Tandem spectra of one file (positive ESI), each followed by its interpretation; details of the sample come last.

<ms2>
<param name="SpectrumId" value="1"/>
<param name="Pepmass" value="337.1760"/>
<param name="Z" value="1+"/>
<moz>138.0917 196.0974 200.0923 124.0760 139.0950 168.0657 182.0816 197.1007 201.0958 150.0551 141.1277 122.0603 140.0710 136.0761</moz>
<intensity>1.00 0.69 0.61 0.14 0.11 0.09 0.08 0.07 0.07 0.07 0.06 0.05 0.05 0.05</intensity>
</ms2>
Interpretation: Ion formula probably C17H25N2O5+. Another ion of the same compound would help confirm this. Observed at 2.5 min.
Annotated peaks: m/z 200.0923 C9H14NO4+; m/z 196.0974 C10H14NO3+; m/z 182.0816 C9H12NO3+; m/z 168.0657 C8H10NO3+; m/z 150.0551 C8H8NO2+; m/z 141.1277 C9H17O+; m/z 140.0710 C7H10NO2+; m/z 138.0917 C8H12NO+; m/z 136.0761 C8H10NO+; m/z 124.0760 C7H10NO+; m/z 122.0603 C7H8NO+

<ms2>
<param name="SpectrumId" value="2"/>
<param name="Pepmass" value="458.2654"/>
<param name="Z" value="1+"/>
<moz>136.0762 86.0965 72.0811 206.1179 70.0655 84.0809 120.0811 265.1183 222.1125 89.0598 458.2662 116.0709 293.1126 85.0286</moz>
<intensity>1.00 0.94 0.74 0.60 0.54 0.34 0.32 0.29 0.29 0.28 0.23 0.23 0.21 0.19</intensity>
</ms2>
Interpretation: Ion formula probably C25H36N3O5+. This spectrum alone may not be enough to confirm it. Observed at 2.5 min.
Annotated peaks: m/z 458.2662 precursor; m/z 265.1183 C13H17N2O4+; m/z 222.1125 C12H16NO3+; m/z 206.1179 C12H16NO2+; m/z 136.0762 C8H10NO+; m/z 120.0811 C8H10N+; m/z 116.0709 C5H10NO2+; m/z 86.0965 C5H12N+; m/z 85.0286 C4H5O2+; m/z 84.0809 C5H10N+; m/z 72.0811 C4H10N+; m/z 70.0655 C4H8N+

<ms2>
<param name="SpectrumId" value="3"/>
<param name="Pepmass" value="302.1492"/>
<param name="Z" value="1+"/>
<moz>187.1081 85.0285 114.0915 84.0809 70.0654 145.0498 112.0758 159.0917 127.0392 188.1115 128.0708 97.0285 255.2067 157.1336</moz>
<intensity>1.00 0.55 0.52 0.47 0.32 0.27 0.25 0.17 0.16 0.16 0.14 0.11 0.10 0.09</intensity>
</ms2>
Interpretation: Low-mass fragments fit 159.0917 C10H11N2+, 157.1336 C8H17N2O+, 128.0708 C6H10NO2+, 127.0392 C6H7O3+, 114.0915 C6H12NO+, 112.0758 C6H10NO+, 97.0285 C5H5O2+, 85.0285 C4H5O2+, 84.0809 C5H10N+, 70.0654 C4H8N+. Commonly read as 159.0917 (tryptophan immonium), 84.0809 (lysine or pipecolate immonium), 70.0654 (proline immonium), though other structures fit. Formula candidates: C16H20N3O3+ (80% of fragment height). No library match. Observed at 2.5 min.

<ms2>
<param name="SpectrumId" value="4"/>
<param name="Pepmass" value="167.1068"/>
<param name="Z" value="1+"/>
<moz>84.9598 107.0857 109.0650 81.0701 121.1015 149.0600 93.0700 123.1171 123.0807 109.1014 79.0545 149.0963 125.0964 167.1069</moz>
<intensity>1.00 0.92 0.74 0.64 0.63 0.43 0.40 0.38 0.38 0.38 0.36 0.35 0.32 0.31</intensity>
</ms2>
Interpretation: Precursor loses H2O to 149.0963, CO2 to 123.1171, CH2O2 to 121.1015, C2H4O2 to 107.0857. Low-mass fragments fit 149.0963 C10H13O+, 125.0964 C8H13O+, 123.1171 C9H15+, 123.0807 C8H11O+, 121.1015 C9H13+, 109.1014 C8H13+, 109.0650 C7H9O+, 107.0857 C8H11+, 93.0700 C7H9+, 81.0701 C6H9+, 79.0545 C6H7+. No confident formula. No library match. Observed at 2.5 min.

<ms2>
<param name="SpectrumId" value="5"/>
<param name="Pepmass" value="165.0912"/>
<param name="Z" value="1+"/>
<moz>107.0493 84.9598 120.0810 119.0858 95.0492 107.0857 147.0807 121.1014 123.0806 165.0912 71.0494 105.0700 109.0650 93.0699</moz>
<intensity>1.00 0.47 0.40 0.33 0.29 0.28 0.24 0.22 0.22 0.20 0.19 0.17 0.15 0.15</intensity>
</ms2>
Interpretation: Precursor loses H2O to 147.0807, C2H2O to 123.0806, CO2 to 121.1014, CH2O2 to 119.0858. Low-mass fragments fit 123.0806 C8H11O+, 121.1014 C9H13+, 120.0810 C8H10N+, 119.0858 C9H11+, 109.0650 C7H9O+, 107.0857 C8H11+, 107.0493 C7H7O+, 105.0700 C8H9+, 95.0492 C6H7O+, 93.0699 C7H9+, 71.0494 C4H7O+. Commonly read as 120.0810 (phenylalanine immonium), though other structures fit. No confident formula. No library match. Observed at 2.5 min.

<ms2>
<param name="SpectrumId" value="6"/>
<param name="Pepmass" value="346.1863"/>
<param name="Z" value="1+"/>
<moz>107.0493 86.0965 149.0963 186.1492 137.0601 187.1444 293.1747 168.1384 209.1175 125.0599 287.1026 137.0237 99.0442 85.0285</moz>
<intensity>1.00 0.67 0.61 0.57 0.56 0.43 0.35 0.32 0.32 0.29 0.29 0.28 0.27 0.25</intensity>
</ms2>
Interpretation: Ion formula probably C16H28NO7+. Observed at 2.5 min.
Annotated peaks: m/z 209.1175 C12H17O3+; m/z 186.1492 C10H20NO2+; m/z 168.1384 C10H18NO+; m/z 149.0963 C10H13O+; m/z 137.0601 C8H9O2+; m/z 137.0237 C7H5O3+; m/z 125.0599 C7H9O2+; m/z 107.0493 C7H7O+; m/z 99.0442 C5H7O2+; m/z 85.0285 C4H5O2+

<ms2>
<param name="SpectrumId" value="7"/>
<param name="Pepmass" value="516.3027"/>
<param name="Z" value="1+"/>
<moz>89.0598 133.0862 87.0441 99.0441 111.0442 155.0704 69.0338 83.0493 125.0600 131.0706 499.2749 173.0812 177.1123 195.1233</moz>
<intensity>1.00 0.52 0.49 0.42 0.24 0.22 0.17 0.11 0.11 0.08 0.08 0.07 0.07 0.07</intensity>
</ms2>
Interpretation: Ion formula probably C22H46NO12+. Observed at 2.6 min.
Annotated peaks: m/z 499.2749 C22H43O12+; m/z 195.1233 C8H19O5+; m/z 177.1123 C8H17O4+; m/z 173.0812 C8H13O4+; m/z 155.0704 C8H11O3+; m/z 133.0862 C6H13O3+; m/z 131.0706 C6H11O3+; m/z 125.0600 C7H9O2+; m/z 111.0442 C6H7O2+; m/z 99.0441 C5H7O2+; m/z 89.0598 C4H9O2+; m/z 87.0441 C4H7O2+; m/z 83.0493 C5H7O+; m/z 69.0338 C4H5O+
Structure candidates for C22H42O12 [M+NH4]+, most likely first: OCCOCCOCCOCCOC1COC2C(OCCOCCOCCOCCO)COC12: 28%; O=C(CCCCC(=O)OCCOCCOCCOCCO)OCCOCCOCCOCCO: 6%; OCCOCCOCCOCCOCCOC1COC2C(OCCOCCOCCO)COC12 (in silico): 3%; something else: 63%

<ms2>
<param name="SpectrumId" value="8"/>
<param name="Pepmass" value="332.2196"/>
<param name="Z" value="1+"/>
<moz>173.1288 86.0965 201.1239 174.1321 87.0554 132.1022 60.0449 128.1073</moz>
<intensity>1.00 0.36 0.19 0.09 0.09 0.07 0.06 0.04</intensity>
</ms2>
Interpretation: [M+H]+ of C15H29N3O5; a weak lead is Ser-Ile-Leu, CCC(C)C(NC(=O)C(N)CO)C(=O)NC(CC(C)C)C(=O)O or something close to it. Observed at 2.6 min.
Annotated peaks: m/z 201.1239 C9H17N2O3+; m/z 173.1288 C8H17N2O2+; m/z 132.1022 C6H14NO2+; m/z 128.1073 C7H14NO+; m/z 87.0554 C3H7N2O+; m/z 86.0965 C5H12N+; m/z 60.0449 C2H6NO+
Structure candidates for C15H29N3O5 [M+H]+, most likely first: Ser-Ile-Ile, CCC(C)C(NC(=O)C(NC(=O)C(N)CO)C(C)CC)C(=O)O: 16%; Ser-Ile-Leu, CCC(C)C(NC(=O)C(N)CO)C(=O)NC(CC(C)C)C(=O)O: 10%; Ser-Leu-Leu, CC(C)CC(NC(=O)C(CC(C)C)NC(=O)C(N)CO)C(=O)O: 4%; Ser-Leu-Ile, CCC(C)C(NC(=O)C(CC(C)C)NC(=O)C(N)CO)C(=O)O: 4%; something else: 66%

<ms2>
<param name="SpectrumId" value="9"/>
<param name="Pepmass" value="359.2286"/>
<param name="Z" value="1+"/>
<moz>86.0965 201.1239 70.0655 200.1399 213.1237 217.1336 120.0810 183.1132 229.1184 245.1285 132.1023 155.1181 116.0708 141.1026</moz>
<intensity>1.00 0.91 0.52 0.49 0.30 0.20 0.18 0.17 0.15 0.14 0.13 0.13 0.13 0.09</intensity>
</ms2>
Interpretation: [M+H]+ of C16H30N4O5; a weak lead is Asn-Leu-Ile, CCC(C)C(NC(=O)C(CC(C)C)NC(=O)C(N)CC(N)=O)C(=O)O or something close to it. Observed at 2.6 min.
Annotated peaks: m/z 245.1285 C14H17N2O2+; m/z 229.1184 C10H17N2O4+; m/z 217.1336 C13H17N2O+; m/z 213.1237 C10H17N2O3+; m/z 201.1239 C9H17N2O3+; m/z 200.1399 C9H18N3O2+; m/z 183.1132 C9H15N2O2+; m/z 155.1181 C8H15N2O+; m/z 141.1026 C7H13N2O+; m/z 132.1023 C6H14NO2+; m/z 120.0810 C8H10N+; m/z 116.0708 C5H10NO2+; m/z 86.0965 C5H12N+; m/z 70.0655 C4H8N+

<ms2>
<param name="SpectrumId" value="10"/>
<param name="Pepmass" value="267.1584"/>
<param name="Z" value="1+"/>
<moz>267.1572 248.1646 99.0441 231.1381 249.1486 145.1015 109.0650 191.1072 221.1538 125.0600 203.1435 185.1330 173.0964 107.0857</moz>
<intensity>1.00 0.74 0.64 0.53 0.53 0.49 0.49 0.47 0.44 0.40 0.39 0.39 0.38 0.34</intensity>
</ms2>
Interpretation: Precursor loses H2O to 249.1486, 2 H2O to 231.1381, CH2O2 to 221.1538, CH2O2 + H2O to 203.1435. Low-mass fragments fit 145.1015 C11H13+, 125.0600 C7H9O2+, 109.0650 C7H9O+, 107.0857 C8H11+, 99.0441 C5H7O2+. No confident formula. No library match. Observed at 2.6 min.

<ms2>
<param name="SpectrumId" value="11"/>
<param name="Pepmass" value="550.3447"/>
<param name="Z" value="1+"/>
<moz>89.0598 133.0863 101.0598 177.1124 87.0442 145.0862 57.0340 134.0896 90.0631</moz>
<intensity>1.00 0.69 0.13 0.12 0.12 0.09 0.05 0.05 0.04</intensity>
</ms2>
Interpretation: [M+NH4]+ of C23H48O13; a weak lead is OCCOCCOCCOCC(COCCOCCO)(COCCOCCO)COCCOCCO or something close to it. Observed at 2.6 min.
Annotated peaks: m/z 177.1124 C8H17O4+; m/z 145.0862 C7H13O3+; m/z 133.0863 C6H13O3+; m/z 101.0598 C5H9O2+; m/z 89.0598 C4H9O2+; m/z 87.0442 C4H7O2+; m/z 57.0340 C3H5O+

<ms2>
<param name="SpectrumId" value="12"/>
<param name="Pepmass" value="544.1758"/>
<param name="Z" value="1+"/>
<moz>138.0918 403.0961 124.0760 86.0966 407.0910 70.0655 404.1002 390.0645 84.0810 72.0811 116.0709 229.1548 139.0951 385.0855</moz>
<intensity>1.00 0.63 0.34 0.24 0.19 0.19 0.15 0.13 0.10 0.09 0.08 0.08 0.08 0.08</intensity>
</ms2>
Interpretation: Low-mass fragments fit 138.0918 C8H12NO+, 124.0760 C7H10NO+, 116.0709 C5H10NO2+, 86.0966 C5H12N+, 84.0810 C5H10N+, 72.0811 C4H10N+, 70.0655 C4H8N+. Commonly read as 70.0655 (proline immonium), though other structures fit. No confident formula. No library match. Observed at 2.6 min.

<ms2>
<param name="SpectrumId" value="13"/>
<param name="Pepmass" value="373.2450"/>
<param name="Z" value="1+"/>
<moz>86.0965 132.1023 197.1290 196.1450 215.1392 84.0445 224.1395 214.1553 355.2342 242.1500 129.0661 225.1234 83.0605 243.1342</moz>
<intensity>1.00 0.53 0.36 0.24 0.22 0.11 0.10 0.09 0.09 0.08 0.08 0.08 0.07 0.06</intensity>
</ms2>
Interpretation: [M+H]+ of C17H32N4O5; a weak lead is Gln-Leu-Ile, CCC(C)C(NC(=O)C(CC(C)C)NC(=O)C(N)CCC(N)=O)C(=O)O or something close to it. Observed at 2.6 min.
Annotated peaks: m/z 355.2342 C17H31N4O4+; m/z 243.1342 C11H19N2O4+; m/z 242.1500 C11H20N3O3+; m/z 225.1234 C11H17N2O3+; m/z 224.1395 C11H18N3O2+; m/z 215.1392 C10H19N2O3+; m/z 214.1553 C10H20N3O2+; m/z 197.1290 C10H17N2O2+; m/z 196.1450 C10H18N3O+; m/z 132.1023 C6H14NO2+; m/z 129.0661 C5H9N2O2+; m/z 86.0965 C5H12N+; m/z 84.0445 C4H6NO+; m/z 83.0605 C4H7N2+

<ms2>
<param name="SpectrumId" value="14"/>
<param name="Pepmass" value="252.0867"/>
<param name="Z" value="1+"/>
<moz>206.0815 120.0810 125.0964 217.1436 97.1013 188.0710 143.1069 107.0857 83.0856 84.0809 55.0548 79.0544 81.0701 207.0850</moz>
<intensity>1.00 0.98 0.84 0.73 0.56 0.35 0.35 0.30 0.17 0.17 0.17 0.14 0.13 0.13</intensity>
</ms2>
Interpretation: Tentatively n-carboxyacetyl-d-phenylalanine, O=C(O)CC(=O)NC(Cc1ccccc1)C(=O)O (C12H13NO5, [M+H]+). Likely class: Carboxylic acids and derivatives. Observed at 2.6 min.
Annotated peaks: m/z 206.0815 C11H12NO3+; m/z 188.0710 C11H10NO2+; m/z 120.0810 C8H10N+; m/z 107.0857 C8H11+; m/z 84.0809 C5H10N+; m/z 83.0856 C6H11+; m/z 81.0701 C6H9+; m/z 79.0544 C6H7+; m/z 55.0548 C4H7+
Structure candidates for C12H13NO5 [M+H]+, most likely first: n-carboxyacetyl-d-phenylalanine, O=C(O)CC(=O)NC(Cc1ccccc1)C(=O)O: 54%; something else: 46%

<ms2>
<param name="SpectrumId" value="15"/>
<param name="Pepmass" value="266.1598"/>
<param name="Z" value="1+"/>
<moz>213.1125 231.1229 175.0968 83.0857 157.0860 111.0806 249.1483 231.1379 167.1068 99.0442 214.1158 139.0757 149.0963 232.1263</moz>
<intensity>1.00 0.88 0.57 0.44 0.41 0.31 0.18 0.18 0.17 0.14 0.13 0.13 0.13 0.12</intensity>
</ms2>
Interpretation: Tentatively the lipid MG 8:1;O2 (C11H20O6, [M+NH4]+). Observed at 2.6 min.
Annotated peaks: m/z 231.1229 C11H19O5+; m/z 213.1125 C11H17O4+; m/z 175.0968 C8H15O4+; m/z 167.1068 C10H15O2+; m/z 157.0860 C8H13O3+; m/z 149.0963 C10H13O+; m/z 139.0757 C8H11O2+; m/z 111.0806 C7H11O+; m/z 99.0442 C5H7O2+; m/z 83.0857 C6H11+

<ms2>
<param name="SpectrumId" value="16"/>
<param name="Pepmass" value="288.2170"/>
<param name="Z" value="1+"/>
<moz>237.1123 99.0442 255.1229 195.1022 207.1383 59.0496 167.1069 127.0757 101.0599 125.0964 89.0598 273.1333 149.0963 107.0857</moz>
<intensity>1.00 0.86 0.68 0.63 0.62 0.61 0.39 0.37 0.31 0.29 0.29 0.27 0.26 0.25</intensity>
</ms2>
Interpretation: Ion formula probably C15H30NO4+. A better scan would help confirm this. Observed at 2.6 min.
Annotated peaks: m/z 207.1383 C13H19O2+; m/z 149.0963 C10H13O+; m/z 127.0757 C7H11O2+; m/z 125.0964 C8H13O+; m/z 107.0857 C8H11+; m/z 101.0599 C5H9O2+; m/z 99.0442 C5H7O2+; m/z 59.0496 C3H7O+

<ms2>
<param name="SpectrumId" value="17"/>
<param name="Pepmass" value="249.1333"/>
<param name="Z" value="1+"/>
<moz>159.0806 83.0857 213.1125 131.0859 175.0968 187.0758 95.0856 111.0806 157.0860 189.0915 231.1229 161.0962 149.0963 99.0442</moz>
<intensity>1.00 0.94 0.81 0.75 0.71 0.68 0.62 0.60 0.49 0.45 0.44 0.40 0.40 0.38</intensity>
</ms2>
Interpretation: Tentatively the lipid MG 8:1;O2 (C11H20O6, [M+H]+). Observed at 2.6 min.
Annotated peaks: m/z 231.1229 C11H19O5+; m/z 213.1125 C11H17O4+; m/z 175.0968 C8H15O4+; m/z 159.0806 C11H11O+; m/z 157.0860 C8H13O3+; m/z 149.0963 C10H13O+; m/z 131.0859 C10H11+; m/z 111.0806 C7H11O+; m/z 99.0442 C5H7O2+; m/z 95.0856 C7H11+; m/z 83.0857 C6H11+

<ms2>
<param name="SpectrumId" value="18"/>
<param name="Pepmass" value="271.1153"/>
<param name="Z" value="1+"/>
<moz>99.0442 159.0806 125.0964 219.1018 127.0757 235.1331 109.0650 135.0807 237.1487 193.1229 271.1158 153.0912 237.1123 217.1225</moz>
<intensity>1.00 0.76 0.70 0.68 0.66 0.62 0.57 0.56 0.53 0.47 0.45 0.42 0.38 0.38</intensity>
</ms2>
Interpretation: Ion formula probably C11H20NaO6+. A better scan would help confirm this. Observed at 2.6 min.
Annotated peaks: m/z 271.1158 precursor; m/z 153.0912 C9H13O2+; m/z 135.0807 C9H11O+; m/z 127.0757 C7H11O2+; m/z 125.0964 C8H13O+; m/z 109.0650 C7H9O+; m/z 99.0442 C5H7O2+

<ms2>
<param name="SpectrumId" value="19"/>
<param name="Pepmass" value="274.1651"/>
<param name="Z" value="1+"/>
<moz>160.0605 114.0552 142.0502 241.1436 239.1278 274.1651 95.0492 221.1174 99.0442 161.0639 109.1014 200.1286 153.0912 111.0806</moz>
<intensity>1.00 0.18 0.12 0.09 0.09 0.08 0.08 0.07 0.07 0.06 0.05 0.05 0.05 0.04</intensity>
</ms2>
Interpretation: Ion C13H24NO5+, likely [M+H]+ of C13H23NO5; structure open. Observed at 2.6 min.
Annotated peaks: m/z 274.1651 precursor; m/z 239.1278 C13H19O4+; m/z 221.1174 C13H17O3+; m/z 200.1286 C10H18NO3+; m/z 160.0605 C6H10NO4+; m/z 153.0912 C9H13O2+; m/z 142.0502 C6H8NO3+; m/z 114.0552 C5H8NO2+; m/z 111.0806 C7H11O+; m/z 109.1014 C8H13+; m/z 99.0442 C5H7O2+; m/z 95.0492 C6H7O+

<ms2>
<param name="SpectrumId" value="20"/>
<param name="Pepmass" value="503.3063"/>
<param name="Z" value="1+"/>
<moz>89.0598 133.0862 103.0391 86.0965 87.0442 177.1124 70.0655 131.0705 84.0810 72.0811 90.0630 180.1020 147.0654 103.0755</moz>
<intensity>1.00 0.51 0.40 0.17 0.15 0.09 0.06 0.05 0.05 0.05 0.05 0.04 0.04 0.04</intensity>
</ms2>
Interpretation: Low-mass fragments fit 133.0862 C6H13O3+, 103.0391 C4H7O3+, 89.0598 C4H9O2+, 87.0442 C4H7O2+, 86.0965 C5H12N+, 70.0655 C4H8N+. Commonly read as 133.0862 (polyethylene glycol unit), 89.0598 (polyethylene glycol unit), 86.0965 (leucine or isoleucine immonium), though other structures fit. No confident formula. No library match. Observed at 2.7 min.

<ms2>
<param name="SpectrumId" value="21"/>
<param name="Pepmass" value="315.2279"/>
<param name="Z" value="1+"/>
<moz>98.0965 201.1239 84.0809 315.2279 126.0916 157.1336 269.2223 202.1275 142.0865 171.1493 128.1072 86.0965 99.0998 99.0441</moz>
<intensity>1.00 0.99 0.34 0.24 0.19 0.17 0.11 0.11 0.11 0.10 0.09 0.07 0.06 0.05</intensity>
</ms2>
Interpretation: Ion formula probably C16H31N2O4+. Observed at 2.7 min.
Annotated peaks: m/z 315.2279 precursor; m/z 269.2223 C15H29N2O2+; m/z 201.1239 C9H17N2O3+; m/z 171.1493 C9H19N2O+; m/z 157.1336 C8H17N2O+; m/z 142.0865 C7H12NO2+; m/z 128.1072 C7H14NO+; m/z 126.0916 C7H12NO+; m/z 99.0441 C5H7O2+; m/z 98.0965 C6H12N+; m/z 86.0965 C5H12N+; m/z 84.0809 C5H10N+

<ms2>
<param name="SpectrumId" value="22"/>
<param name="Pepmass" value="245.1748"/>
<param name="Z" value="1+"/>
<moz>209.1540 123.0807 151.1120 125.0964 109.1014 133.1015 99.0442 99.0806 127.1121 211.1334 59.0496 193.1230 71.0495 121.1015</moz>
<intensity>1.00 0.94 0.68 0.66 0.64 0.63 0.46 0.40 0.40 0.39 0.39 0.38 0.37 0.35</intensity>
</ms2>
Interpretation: Precursor loses 2 H2O to 209.1540. Low-mass fragments fit 127.1121 C8H15O+, 125.0964 C8H13O+, 109.1014 C8H13+, 99.0806 C6H11O+, 99.0442 C5H7O2+, 71.0495 C4H7O+, 59.0496 C3H7O+. No confident formula. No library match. Observed at 2.7 min.

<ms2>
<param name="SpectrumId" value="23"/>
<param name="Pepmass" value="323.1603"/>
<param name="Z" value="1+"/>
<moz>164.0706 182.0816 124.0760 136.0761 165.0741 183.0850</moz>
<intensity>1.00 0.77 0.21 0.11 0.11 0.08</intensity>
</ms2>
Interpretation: Ion formula probably C16H23N2O5+. Observed at 2.7 min.
Annotated peaks: m/z 182.0816 C9H12NO3+; m/z 164.0706 C9H10NO2+; m/z 136.0761 C8H10NO+; m/z 124.0760 C7H10NO+

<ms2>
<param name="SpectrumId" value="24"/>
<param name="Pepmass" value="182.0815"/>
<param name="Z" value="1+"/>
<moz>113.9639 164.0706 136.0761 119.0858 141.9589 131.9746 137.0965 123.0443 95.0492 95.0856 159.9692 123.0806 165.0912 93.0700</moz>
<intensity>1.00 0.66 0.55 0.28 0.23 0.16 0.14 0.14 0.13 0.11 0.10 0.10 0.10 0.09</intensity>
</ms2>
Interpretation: Ion C9H12NO3+, likely [M+H]+ of C9H11NO3; structure open. Observed at 2.7 min.

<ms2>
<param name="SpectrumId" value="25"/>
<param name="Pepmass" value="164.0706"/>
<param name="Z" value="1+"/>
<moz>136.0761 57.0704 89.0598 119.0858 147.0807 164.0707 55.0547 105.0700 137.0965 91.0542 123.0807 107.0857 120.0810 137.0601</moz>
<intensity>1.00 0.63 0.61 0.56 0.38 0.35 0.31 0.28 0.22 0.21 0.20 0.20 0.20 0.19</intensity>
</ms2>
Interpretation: Composition C9H10NO2+; not identified further. Observed at 2.7 min.

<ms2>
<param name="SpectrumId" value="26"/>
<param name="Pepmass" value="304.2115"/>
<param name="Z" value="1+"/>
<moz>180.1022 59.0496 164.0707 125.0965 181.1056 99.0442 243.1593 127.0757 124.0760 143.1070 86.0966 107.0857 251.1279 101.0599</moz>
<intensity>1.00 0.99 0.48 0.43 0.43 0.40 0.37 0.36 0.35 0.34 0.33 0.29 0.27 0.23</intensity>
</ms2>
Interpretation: Ion formula probably C15H30NO5+. A better scan would help confirm this. Observed at 2.7 min.
Annotated peaks: m/z 243.1593 C13H23O4+; m/z 164.0707 C9H10NO2+; m/z 143.1070 C8H15O2+; m/z 127.0757 C7H11O2+; m/z 125.0965 C8H13O+; m/z 124.0760 C7H10NO+; m/z 107.0857 C8H11+; m/z 101.0599 C5H9O2+; m/z 99.0442 C5H7O2+; m/z 86.0966 C5H12N+; m/z 59.0496 C3H7O+

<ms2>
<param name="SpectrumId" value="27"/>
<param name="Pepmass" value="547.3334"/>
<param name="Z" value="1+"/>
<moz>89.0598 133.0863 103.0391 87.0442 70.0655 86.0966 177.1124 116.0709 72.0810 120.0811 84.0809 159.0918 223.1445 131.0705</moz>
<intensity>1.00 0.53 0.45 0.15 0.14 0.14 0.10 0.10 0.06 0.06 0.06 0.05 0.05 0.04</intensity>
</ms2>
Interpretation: Low-mass fragments fit 133.0863 C6H13O3+, 120.0811 C8H10N+, 116.0709 C5H10NO2+, 103.0391 C4H7O3+, 89.0598 C4H9O2+, 87.0442 C4H7O2+, 86.0966 C5H12N+, 84.0809 C5H10N+, 72.0810 C4H10N+, 70.0655 C4H8N+. Commonly read as 133.0863 (polyethylene glycol unit), 89.0598 (polyethylene glycol unit), though other structures fit. Formula candidates: C25H47N4O9+ (94% of fragment height). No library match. Observed at 2.7 min.

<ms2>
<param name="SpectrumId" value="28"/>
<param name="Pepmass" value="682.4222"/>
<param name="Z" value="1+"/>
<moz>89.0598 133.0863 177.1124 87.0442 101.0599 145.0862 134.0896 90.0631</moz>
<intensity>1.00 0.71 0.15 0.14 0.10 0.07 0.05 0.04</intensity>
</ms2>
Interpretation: Ion C29H64NO16+, likely [M+NH4]+ of C29H60O16; structure open. Observed at 2.7 min.
Annotated peaks: m/z 177.1124 C8H17O4+; m/z 145.0862 C7H13O3+; m/z 133.0863 C6H13O3+; m/z 101.0599 C5H9O2+; m/z 89.0598 C4H9O2+; m/z 87.0442 C4H7O2+
Structure candidates for C29H60O16 [M+NH4]+, most likely first: OCCOCCOCCOCCOCCOCCOCCOCC(O)COCCOCCOCCOCCOCCOCCO (in silico): 9%; COC(O)COCCOCCOCCOCCOCCOCCOCCOCCOCCOCCOCCOCCOCCO: 5%; OCCOCCOCCOCCOCCOCCOCC(O)CC(O)COCCOCCOCCOCCOCCOCCO (in silico): 3%; something else: 83%

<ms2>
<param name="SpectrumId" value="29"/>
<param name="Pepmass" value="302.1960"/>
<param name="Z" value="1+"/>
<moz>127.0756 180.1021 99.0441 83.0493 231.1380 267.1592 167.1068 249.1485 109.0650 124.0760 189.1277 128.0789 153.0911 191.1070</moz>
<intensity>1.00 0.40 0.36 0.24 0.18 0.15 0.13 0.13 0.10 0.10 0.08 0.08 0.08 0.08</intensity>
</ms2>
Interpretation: Ion C15H28NO5+, likely [M+NH4]+ of C15H24O5; structure open. Observed at 2.8 min.
Annotated peaks: m/z 267.1592 C15H23O4+; m/z 249.1485 C15H21O3+; m/z 231.1380 C15H19O2+; m/z 191.1070 C12H15O2+; m/z 189.1277 C13H17O+; m/z 167.1068 C10H15O2+; m/z 153.0911 C9H13O2+; m/z 127.0756 C7H11O2+; m/z 109.0650 C7H9O+; m/z 99.0441 C5H7O2+; m/z 83.0493 C5H7O+

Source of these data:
Organism or sample type: Homo sapiens
Mass spectrometer: Q Exactive
Study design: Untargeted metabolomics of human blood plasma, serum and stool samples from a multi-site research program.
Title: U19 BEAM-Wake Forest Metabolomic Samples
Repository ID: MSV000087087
